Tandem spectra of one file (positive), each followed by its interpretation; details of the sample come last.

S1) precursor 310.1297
tall (40-100%) | 310.1273 [C15H20NO6+ (precursor)], 166.0855 [C9H12NO2+ (loss of C6H8O4)]
medium (10-40%) | 264.1216 [C14H18NO4+ (loss of CH2O2)], 292.1198 [C15H18NO5+ (loss of H2O)], 178.0864 [C10H12NO2+ (loss of C5H8O4)], 246.1103, 120.0805 [C8H10N+ (loss of C7H10O6)], 132.0842, 308.0886, 156.0684, 289.0681
short (0-10%) | 225.1068, 150.0551 [C8H8NO2+ (loss of C7H12O4)], 97.0257, 162.0728, 244.0959 [C14H14NO3+ (loss of CH6O3)], 223.0833, 228.0829, 160.0781, 202.0912, 291.1661, 228.0998, 230.0488, 292.0264, 85.0271, 114.0547 [C5H8NO2+ (loss of C10H12O4)], 118.0860 [C5H12NO2+ (loss of C10H8O4)], 143.0623, 192.1008, 223.0595 [C11H11O5+ (loss of C4H9NO)], 293.1194, 162.9878, 167.0797, 171.0518, 185.0427, 207.0506
What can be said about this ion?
Best ion formula, uncertain: C15H20NO6+. Observed at 0.7 min.

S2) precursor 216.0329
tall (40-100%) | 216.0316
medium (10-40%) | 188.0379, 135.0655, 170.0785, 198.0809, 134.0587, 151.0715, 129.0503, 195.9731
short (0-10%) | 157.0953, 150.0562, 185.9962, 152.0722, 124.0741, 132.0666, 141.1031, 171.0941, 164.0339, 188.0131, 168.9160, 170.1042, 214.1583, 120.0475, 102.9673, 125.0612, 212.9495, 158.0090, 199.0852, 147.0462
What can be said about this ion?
Likely formula C8H9NO4S ([M+H]+, ion C8H10NO4S+). Observed at 0.7 min.

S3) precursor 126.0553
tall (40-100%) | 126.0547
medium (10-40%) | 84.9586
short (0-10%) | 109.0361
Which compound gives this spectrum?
Best ion formula, uncertain: C6H8NO2+. A better scan would help confirm this. Observed at 0.7 min.

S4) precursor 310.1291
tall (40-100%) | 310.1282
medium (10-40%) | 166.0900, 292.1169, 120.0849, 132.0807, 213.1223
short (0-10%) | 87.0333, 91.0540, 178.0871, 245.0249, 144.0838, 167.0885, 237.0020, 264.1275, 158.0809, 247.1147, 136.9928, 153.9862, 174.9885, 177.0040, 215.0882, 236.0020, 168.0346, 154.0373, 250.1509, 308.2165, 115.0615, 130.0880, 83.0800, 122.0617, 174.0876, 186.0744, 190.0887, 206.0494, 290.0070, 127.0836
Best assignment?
Best ion formula, uncertain: C15H20NO6+. Observed at 0.7 min.

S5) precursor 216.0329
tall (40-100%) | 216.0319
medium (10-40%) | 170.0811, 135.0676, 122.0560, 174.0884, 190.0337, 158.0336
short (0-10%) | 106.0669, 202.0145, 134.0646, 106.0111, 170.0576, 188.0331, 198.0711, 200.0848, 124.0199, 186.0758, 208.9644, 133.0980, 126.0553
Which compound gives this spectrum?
Best ion formula, uncertain: C8H10NO4S+. A better scan would help confirm this. Observed at 0.7 min.

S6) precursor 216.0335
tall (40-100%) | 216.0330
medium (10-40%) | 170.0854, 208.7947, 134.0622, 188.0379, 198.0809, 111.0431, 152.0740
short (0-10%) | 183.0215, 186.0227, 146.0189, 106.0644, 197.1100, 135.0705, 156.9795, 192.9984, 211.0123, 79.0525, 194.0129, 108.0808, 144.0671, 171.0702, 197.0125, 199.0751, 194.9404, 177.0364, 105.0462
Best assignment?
Best ion formula, uncertain: C8H10NO4S+. A better scan would help confirm this. Observed at 0.7 min.

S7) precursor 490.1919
tall (40-100%) | 472.1843 [C21H30NO11+ (loss of H2O)], 310.1317 [C15H20NO6+ (loss of C6H12O6)]
medium (10-40%) | 120.0818 [C8H10N+], 490.1926 [C21H32NO12+ (precursor)], 292.1224, 127.0366, 264.1263, 153.0409 [C4H9O6+], 473.1772, 310.0930 [C14H16NO7+ (loss of C7H16O5)], 142.0481, 145.0604, 349.0475
short (0-10%) | 449.0812, 136.0664, 264.1513, 470.1664, 166.0838, 248.7891, 85.0303, 327.1505, 130.0738, 178.0855 [C10H12NO2+], 454.1933, 276.0114, 488.6570, 226.1030, 237.0818, 274.1176, 311.0866, 477.1726, 415.0236, 487.4212, 109.0266, 127.0598, 156.0817 [C11H10N+]
Identity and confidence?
Best ion formula, uncertain: C21H32NO12+. Observed at 0.8 min.
Structure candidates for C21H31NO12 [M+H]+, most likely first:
- NC(Cc1ccccc1)C(=O)OCC1OC(OC2C(CO)OC(O)C(O)C2O)C(O)C(O)C1O (0.19)
- NC(Cc1ccccc1)C(=O)OCC1OC(O)C(O)C(O)C1OC1OC(CO)C(O)C(O)C1O (0.16)
- NC(Cc1ccccc1)C(=O)OC1C(O)C(CO)OC(OC2C(CO)OC(O)C(O)C2O)C1O (0.08)
- NC(Cc1ccccc1)C(=O)C1(O)OC(CO)C(OC2OC(CO)C(O)C(O)C2O)C(O)C1O (0.04)
- none of these (0.53)

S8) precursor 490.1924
tall (40-100%) | 472.1788 [C21H30NO11+ (loss of H2O)], 310.1293 [C15H20NO6+ (loss of C6H12O6)], 490.1903 [C21H32NO12+ (precursor)]
medium (10-40%) | 473.1852, 178.0827, 120.0835, 132.0862, 264.1202, 311.1357 [C12H23O9+ (loss of C9H9NO3)], 292.1189 [C15H18NO5+ (loss of C6H14O7)], 247.1147, 306.0719, 166.0851, 256.0301 [C6H10NO10+], 237.0994, 244.0939
short (0-10%) | 293.1150, 488.0632, 275.1255, 393.0664, 313.1169, 390.3287, 218.0763, 264.9839 [C7H5O11+], 331.0616, 326.0871 [C14H16NO8+ (loss of C7H16O4)], 150.0901, 265.0289, 349.0797 [C13H17O11+ (loss of C8H15NO)], 156.0874, 238.0153, 238.0827, 250.0829, 121.0847, 147.0773, 252.0553
What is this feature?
Best ion formula, uncertain: C21H32NO12+. Observed at 0.8 min.

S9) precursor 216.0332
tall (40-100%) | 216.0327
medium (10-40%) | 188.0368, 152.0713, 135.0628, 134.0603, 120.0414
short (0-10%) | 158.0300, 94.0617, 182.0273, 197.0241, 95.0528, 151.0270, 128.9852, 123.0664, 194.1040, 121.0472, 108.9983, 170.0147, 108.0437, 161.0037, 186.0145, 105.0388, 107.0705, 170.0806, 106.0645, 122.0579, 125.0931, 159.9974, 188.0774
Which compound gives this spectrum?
Likely formula C8H9NO4S ([M+H]+, ion C8H10NO4S+). Observed at 0.8 min.

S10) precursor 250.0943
tall (40-100%) | 136.0622 [C5H6N5+ (loss of C5H6O3)], 250.0935 [C10H12N5O3+ (precursor)]
short (0-10%) | 137.0647, 178.0723 [C7H8N5O+ (loss of C3H4O2)], 188.0399, 149.0682
Identity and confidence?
Likely formula C10H11N5O3 ([M+H]+, ion C10H12N5O3+). A better scan would help confirm this. Observed at 0.8 min.

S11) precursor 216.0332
tall (40-100%) | 216.0325 [C8H10NO4S+ (precursor)]
medium (10-40%) | 188.0374 [C7H10NO3S+ (loss of CO)], 135.0691
short (0-10%) | 134.0647, 158.0277 [C6H8NO2S+ (loss of C2H2O2)], 152.0672, 108.0446 [C6H6NO+ (loss of C2H4O3S)], 106.0687, 169.0378, 106.0488, 122.0563, 189.0117, 193.1525, 124.0417, 102.0901, 155.0805, 189.0303, 203.0480, 124.0226 [C6H6NS+ (loss of C2H4O4)], 190.0344, 94.0660 [C6H8N+ (loss of C2H2O4S)], 171.0674, 105.0397, 144.0704, 146.0927, 116.9822, 170.0293, 96.0812 [C6H10N+ (loss of C2O4S)], 107.0679
Annotation?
Likely formula C8H9NO4S ([M+H]+, ion C8H10NO4S+). Observed at 0.9 min.

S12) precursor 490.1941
tall (40-100%) | 472.1775, 310.1305 [C15H20NO6+ (loss of C6H12O6)]
medium (10-40%) | 490.1939 [C21H32NO12+ (precursor)], 473.1886, 256.0312 [C6H10NO10+], 178.0846, 264.1217, 120.0817 [C8H10N+], 132.0806 [C9H10N+], 244.0970 [C14H14NO3+], 292.1186 [C15H18NO5+ (loss of C6H14O7)], 311.1327, 264.0196 [C4H10NO12+], 99.0450 [C5H7O2+]
short (0-10%) | 245.1033 [C11H17O6+], 85.0314, 136.0617 [C4H10NO4+], 367.1461, 217.0439, 137.0672, 239.0230, 238.0184 [C6H8NO9+], 254.1051, 97.0300, 275.0783 [C11H15O8+], 289.1120 [C9H21O10+], 143.0504 [C10H7O+], 234.0316, 190.0870 [C11H12NO2+], 235.0644, 149.0635, 166.0866 [C9H12NO2+], 236.8726, 371.1548 [C14H27O11+ (loss of C7H5NO)], 381.0985, 409.2530
Annotation?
Best ion formula, uncertain: C21H32NO12+. A better scan would help confirm this. Observed at 0.9 min.
Structure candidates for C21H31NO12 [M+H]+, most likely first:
- NC(Cc1ccccc1)C(=O)OCC1OC(OC2C(CO)OC(O)C(O)C2O)C(O)C(O)C1O (0.14)
- NC(Cc1ccccc1)C(=O)OCC1OC(O)C(O)C(O)C1OC1OC(CO)C(O)C(O)C1O (0.11)
- NC(Cc1ccccc1)C(=O)OC1C(O)C(CO)OC(OC2C(CO)OC(O)C(O)C2O)C1O (0.06)
- NC(Cc1ccccc1)C(=O)C1(O)OC(CO)C(OC2OC(CO)C(O)C(O)C2O)C(O)C1O (0.03)
- none of these (0.66)

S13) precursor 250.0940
tall (40-100%) | 136.0619 [C5H6N5+ (loss of C5H6O3)], 250.0950 [C10H12N5O3+ (precursor)]
medium (10-40%) | 137.0643
short (0-10%) | 216.0320, 232.0847 [C10H10N5O2+ (loss of H2O)]
What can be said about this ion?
The ion is C10H12N5O3+. Observed at 0.9 min.
Structure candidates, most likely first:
- Adenosine, Nc1ncnc2c1ncn2C1OC(CO)C(O)C1O as [M+H-H2O]+ (0.30)
- Nc1ncnc2c1ncn2C1OC(CO)=CC1O as [M+H]+ (0.07)
- 5-(6-aminopurin-9-yl)-3-hydroxyoxolane-2-carbaldehyde, Nc1ncnc2c1ncn2C1CC(O)C(C=O)O1 as [M+H]+ (0.05)
- none of these (0.58)

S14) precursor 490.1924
tall (40-100%) | 310.1254, 472.1797 [C21H30NO11+ (loss of H2O)]
medium (10-40%) | 256.0265, 292.1173 [C15H18NO5+ (loss of C6H14O7)], 490.1907 [C21H32NO12+ (precursor)], 166.0902, 264.1231 [C14H18NO4+], 132.0812 [C9H10N+], 238.0265, 120.0794, 308.0078, 473.1930, 250.0921 [C9H16NO7+], 178.0818, 244.0988 [C14H14NO3+], 182.9958, 311.1306, 487.2027, 184.9631, 328.0905 [C10H18NO11+ (loss of C11H14O)], 472.1277, 454.1746 [C21H28NO10+ (loss of 2 H2O)], 256.1053 [C8H18NO8+]
short (0-10%) | 246.1165, 473.2348, 130.0664 [C9H8N+], 135.0681, 149.1242, 426.1806, 245.9867, 472.4594, 145.0409, 152.0555 [C4H10NO5+], 218.0810 [C12H12NO3+], 351.1100, 177.0428
What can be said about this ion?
Best ion formula, uncertain: C21H32NO12+. Observed at 0.9 min.

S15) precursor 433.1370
tall (40-100%) | 271.0826 [C12H15O7+ (loss of C6H10O5)], 127.0400 [C6H7O3+]
medium (10-40%) | 235.0618 [C12H11O5+ (loss of C6H14O7)], 253.0750, 250.0921, 162.0263, 165.0517, 193.0492 [C10H9O4+], 314.0395, 164.0162, 179.0695 [C10H11O3+], 179.0514, 233.0726, 207.0732, 252.0840, 148.0365, 245.0670 [C10H13O7+ (loss of C8H12O5)]
short (0-10%) | 270.0965, 83.0104, 211.0594 [C10H11O5+], 83.0517, 137.0374, 154.0464, 225.0772 [C11H13O5+], 290.0065, 114.1445, 222.0579, 414.0789, 415.1187, 308.0066, 138.0646, 166.0812, 201.0938, 251.0751 [C9H15O8+ (loss of C9H10O4)], 396.1279, 181.0503 [C9H9O4+]
Annotation?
Best ion formula, uncertain: C18H25O12+. A better scan would help confirm this. Observed at 0.9 min.

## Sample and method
Sample origin: Mus musculus
MS platform: maXis
Study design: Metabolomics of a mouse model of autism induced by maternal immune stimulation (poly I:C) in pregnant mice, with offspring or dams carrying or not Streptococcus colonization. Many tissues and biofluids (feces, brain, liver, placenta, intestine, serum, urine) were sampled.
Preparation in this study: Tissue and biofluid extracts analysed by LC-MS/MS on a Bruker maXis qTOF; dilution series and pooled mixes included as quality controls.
Material: liver
Treatment: poly I:C, no Streptococcus
Title: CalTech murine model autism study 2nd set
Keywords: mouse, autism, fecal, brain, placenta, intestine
